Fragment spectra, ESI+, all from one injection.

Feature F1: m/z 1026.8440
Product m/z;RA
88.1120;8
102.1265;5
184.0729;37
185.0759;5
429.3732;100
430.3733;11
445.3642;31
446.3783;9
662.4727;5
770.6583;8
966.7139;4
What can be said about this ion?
By mass alone: 102.1265 C6H16N+, 88.1120 C5H14N+. Formula: undetermined. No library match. Elutes at 593 s.

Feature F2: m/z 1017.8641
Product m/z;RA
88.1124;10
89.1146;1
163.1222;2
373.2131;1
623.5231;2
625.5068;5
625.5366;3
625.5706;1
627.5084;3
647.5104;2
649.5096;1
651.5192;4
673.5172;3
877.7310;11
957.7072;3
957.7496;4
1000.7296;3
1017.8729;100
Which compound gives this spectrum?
By mass alone: 163.1222 C10H15N2+, 88.1124 C5H14N+. Formula: undetermined. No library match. Elutes at 616 s.

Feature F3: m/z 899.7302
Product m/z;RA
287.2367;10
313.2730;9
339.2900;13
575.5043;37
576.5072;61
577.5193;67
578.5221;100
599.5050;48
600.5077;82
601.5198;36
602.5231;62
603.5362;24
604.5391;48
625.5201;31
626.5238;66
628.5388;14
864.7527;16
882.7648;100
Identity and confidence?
Tentative composition C54H100NaO8+. This ion alone may not settle the call. Estimated probability 0.76. Elutes at 622 s.
Fragment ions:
626.5238 = C39H71NaO4+•
625.5201 = C39H70NaO4+
603.5362 = C39H71O4+
599.5050 = C39H67O4+
339.2900 = C21H39O3+
313.2730 = C19H37O3+
287.2367 = C20H31O+

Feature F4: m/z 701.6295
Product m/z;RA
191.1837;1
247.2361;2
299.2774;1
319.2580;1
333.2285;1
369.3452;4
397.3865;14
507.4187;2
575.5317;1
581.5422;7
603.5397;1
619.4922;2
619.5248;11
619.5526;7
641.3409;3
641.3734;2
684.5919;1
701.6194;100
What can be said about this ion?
Tentative composition C49H81O2+. This ion alone may not settle the call. Elutes at 653 s.

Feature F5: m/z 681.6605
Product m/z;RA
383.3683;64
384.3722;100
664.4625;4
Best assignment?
Tentative formulas, best first: C47H85O2+ (score 0.55, explains 74%). The first would be C47H84O2 as [M+H]+. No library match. Elutes at 655 s.

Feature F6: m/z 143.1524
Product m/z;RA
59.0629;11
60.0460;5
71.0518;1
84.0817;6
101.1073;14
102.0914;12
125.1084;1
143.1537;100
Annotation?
Ion C8H19N2+, likely [M+H]+ of C8H18N2; structure open. Elutes at 665 s.

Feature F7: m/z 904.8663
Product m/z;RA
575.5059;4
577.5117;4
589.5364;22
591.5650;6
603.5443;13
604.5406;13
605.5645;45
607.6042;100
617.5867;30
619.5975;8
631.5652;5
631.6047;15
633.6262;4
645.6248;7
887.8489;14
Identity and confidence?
Tentative composition C58H114NO5+. This scan alone may not settle the call. Estimated probability 0.72. Elutes at 686 s.
Fragment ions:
631.6047 = C42H79O3+
619.5975 = C41H79O3+
617.5867 = C41H77O3+
607.6042 = C40H79O3+
604.5406 = C39H72O4+•

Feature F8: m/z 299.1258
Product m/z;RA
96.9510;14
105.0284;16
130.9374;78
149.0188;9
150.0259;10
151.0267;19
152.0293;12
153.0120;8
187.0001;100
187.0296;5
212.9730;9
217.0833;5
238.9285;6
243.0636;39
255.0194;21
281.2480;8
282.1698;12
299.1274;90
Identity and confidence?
Ion C12H28O2PS2+, likely [M+H]+ of C12H27O2PS2; structure open. This scan alone may not settle the call. Estimated probability 0.83. Elutes at 746 s.
Possible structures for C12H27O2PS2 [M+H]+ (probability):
1-bis(butylsulfanyl)phosphoryloxybutane, CCCCOP(=O)(SCCCC)SCCCC: 0.14
CC(C)COP(=O)(SCC(C)C)SCC(C)C: 0.10
2-bis(butan-2-ylsulfanyl)phosphoryloxybutane, CCC(C)OP(=O)(SC(C)CC)SC(C)CC: 0.03
other: 0.73
Fragment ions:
299.1274 = C12H28O2PS2+ (precursor)
243.0636 = C8H20O2PS2+ loss of C4H8
187.0001 = C4H12O2PS2+
153.0120 = C4H10O2PS+
130.9374 = H4O2PS2+
96.9510 = H2O2PS+

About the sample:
Organism or sample type: Mus musculus
Time: 24 weeks of age
Treatment: high-fat diet, diet reversed to control
Strain: C57BL/6
Material: plasma
Project: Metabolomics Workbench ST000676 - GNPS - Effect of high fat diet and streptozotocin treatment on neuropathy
